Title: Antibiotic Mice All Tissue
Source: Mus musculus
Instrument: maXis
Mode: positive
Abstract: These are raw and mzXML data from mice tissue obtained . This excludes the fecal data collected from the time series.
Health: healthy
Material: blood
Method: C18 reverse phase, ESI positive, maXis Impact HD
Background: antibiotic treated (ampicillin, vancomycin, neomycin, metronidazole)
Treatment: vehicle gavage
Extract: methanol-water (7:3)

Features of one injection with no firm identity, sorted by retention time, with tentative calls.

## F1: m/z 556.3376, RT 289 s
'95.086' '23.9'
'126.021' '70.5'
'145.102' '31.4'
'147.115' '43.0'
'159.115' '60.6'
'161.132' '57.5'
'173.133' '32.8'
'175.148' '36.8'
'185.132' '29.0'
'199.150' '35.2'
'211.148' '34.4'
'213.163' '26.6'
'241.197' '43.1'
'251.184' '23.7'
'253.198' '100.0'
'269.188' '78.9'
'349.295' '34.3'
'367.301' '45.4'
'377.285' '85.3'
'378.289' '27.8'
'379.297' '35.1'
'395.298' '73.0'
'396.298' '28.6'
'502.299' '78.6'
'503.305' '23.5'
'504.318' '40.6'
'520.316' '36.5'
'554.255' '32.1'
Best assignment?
Likely formula C29H49NO7S ([M+H]+, ion C29H50NO7S+). Class: Steroids and steroid derivatives. (p = 0.85).
Candidates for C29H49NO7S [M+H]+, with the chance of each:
CC(=CCCC(C)C1CCC2C3C(O)C(O)C4CC(O)CCC4(C)C3CCC12C)C(=O)NCCS(=O)(=O)O (in silico) 7%
CC(CCCC(C)C1CCC2C3C(=O)CC4CC(O)CCC4(C)C3CC(O)C12C)C(=O)NCCS(=O)(=O)O (in silico) 3%
other 90%

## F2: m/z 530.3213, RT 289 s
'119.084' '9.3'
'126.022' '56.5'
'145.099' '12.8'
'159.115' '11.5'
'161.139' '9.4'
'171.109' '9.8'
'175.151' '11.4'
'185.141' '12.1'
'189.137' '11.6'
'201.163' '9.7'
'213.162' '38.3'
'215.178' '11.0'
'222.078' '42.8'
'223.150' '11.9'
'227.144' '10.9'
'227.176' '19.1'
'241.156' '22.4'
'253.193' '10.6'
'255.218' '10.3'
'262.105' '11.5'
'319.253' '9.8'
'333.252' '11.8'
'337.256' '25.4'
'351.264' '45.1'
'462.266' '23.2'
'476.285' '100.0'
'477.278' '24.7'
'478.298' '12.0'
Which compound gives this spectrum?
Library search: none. Tentative formulas, best first: C25H50NNaO7P+ (score 0.08, explains 96%). Low-mass fragments fit 161.139 C6H17N4O+.

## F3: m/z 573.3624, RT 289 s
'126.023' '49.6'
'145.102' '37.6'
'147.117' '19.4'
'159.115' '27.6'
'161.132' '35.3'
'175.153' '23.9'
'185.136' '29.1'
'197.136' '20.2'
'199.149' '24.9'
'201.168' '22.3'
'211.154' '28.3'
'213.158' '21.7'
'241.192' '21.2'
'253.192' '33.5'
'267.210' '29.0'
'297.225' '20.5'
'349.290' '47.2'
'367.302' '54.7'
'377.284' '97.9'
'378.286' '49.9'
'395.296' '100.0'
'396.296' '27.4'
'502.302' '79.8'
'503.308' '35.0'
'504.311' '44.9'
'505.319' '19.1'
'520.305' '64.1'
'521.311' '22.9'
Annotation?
Ion formula probably C29H53N2O7S+. Another ion of the same compound would help confirm this. (p = 0.68)

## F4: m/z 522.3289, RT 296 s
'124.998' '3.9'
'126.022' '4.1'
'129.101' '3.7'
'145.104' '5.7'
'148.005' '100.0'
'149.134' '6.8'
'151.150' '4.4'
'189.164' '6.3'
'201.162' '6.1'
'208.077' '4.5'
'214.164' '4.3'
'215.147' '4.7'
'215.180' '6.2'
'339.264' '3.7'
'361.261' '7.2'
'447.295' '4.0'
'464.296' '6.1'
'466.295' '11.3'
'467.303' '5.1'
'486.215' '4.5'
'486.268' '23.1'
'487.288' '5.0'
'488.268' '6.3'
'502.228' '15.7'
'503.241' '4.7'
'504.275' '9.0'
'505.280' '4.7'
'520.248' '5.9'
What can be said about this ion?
Ion formula probably C29H48NO5S+. This scan alone may not settle the call. (p = 0.68)

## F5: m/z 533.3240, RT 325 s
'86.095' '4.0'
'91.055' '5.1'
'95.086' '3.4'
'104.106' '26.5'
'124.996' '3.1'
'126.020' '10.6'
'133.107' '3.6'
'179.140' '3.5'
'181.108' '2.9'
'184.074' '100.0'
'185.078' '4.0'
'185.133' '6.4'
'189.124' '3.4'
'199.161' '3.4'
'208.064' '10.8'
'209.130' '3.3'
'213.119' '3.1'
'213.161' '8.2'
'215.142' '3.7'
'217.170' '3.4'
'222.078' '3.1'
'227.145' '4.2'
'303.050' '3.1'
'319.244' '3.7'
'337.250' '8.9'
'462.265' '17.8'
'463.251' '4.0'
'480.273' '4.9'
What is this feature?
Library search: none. Tentative formulas, best first: C26H49N2O7S+ (score 0.27, explains 94%). Low-mass fragments fit 104.106 C5H14NO+, 91.055 C7H7+.

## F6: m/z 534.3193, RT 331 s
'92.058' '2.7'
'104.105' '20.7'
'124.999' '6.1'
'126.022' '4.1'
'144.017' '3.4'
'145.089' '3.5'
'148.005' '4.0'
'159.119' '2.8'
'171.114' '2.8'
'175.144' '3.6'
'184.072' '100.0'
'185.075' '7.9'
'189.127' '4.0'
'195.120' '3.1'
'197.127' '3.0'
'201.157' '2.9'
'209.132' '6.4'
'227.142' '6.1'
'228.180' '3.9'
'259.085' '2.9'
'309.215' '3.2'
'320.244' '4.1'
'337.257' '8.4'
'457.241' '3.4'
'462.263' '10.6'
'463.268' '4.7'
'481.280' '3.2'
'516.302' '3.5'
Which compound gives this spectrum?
Fragments: 462.263 C22H41NO7P+, 104.105 C5H14NO+. Likely formula C26H48NO8P ([M+H]+, ion C26H49NO8P+). Class: Glycerophospholipids. (p = 0.72)

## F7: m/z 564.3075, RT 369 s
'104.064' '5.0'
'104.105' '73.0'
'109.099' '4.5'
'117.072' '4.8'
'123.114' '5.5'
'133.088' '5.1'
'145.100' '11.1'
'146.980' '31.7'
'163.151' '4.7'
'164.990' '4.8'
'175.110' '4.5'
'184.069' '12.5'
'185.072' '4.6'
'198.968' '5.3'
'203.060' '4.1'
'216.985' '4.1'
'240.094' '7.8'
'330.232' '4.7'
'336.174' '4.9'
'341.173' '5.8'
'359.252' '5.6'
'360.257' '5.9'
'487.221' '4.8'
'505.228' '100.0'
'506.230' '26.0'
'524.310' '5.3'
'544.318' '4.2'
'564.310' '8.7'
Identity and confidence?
Peaks explained: 505.228 C25H39NaO7P+, 336.174 C18H27NO3P+, 216.985 C5H7NaO6P+, 117.072 C9H9+. A weak lead: LPC 20:5, C28H48NO7P, [M+Na]+.

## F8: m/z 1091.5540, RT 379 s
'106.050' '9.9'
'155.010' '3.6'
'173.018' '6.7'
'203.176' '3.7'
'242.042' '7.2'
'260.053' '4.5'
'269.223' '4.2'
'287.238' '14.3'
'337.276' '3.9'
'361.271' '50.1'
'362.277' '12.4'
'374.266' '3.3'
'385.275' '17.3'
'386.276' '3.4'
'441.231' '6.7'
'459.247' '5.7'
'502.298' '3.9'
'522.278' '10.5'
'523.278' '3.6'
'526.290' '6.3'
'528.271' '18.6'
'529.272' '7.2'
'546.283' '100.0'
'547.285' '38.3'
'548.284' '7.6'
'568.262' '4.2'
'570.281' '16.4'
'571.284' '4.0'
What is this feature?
Composition C52H89N2O18P2+; not identified further. Another ion of the same compound would help confirm this. Some main peaks are unassigned, so the spectrum may be mixed.
